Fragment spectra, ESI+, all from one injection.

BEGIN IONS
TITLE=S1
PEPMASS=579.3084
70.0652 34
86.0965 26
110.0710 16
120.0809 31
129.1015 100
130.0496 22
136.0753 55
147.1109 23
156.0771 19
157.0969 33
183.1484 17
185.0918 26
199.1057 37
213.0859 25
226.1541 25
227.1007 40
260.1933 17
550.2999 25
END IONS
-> Fragments with one fitting formula: 157.0969 C7H13N2O2+, 156.0771 C6H10N3O2+, 136.0753 C8H10NO+, 130.0496 C5H8NO3+, 120.0809 C8H10N+, 110.0710 C5H8N3+, 86.0965 C5H12N+, 70.0652 C4H8N+. Commonly read as 136.0753 (tyrosine immonium), 120.0809 (phenylalanine immonium), 110.0710 (histidine immonium), though other structures fit. tR 240 s.

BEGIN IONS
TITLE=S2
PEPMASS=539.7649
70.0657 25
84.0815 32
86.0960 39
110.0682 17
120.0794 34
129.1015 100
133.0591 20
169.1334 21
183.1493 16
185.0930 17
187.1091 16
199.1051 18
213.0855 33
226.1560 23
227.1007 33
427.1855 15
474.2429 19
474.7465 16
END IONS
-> Fragments with one fitting formula: 169.1334 C9H17N2O+, 86.0960 C5H12N+, 70.0657 C4H8N+. Commonly read as 86.0960 (leucine or isoleucine immonium), 70.0657 (proline immonium), though other structures fit. tR 240 s.

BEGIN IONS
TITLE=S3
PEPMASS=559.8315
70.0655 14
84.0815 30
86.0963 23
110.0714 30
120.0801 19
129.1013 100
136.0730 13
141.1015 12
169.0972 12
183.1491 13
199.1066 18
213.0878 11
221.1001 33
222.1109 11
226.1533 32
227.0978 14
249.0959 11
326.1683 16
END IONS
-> Fragments with one fitting formula: 169.0972 C8H13N2O2+, 110.0714 C5H8N3+, 86.0963 C5H12N+, 70.0655 C4H8N+. Commonly read as 110.0714 (histidine immonium), 86.0963 (leucine or isoleucine immonium), though other structures fit. tR 242 s.

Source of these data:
Source given for the study: food metagenome
Mass spectrometer: maXis
Treatment: raw
Method: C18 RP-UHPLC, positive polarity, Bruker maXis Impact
Material: duck (breast) raw
Extract: ethanol
Data set: GFOP - Food - Plate5 meat
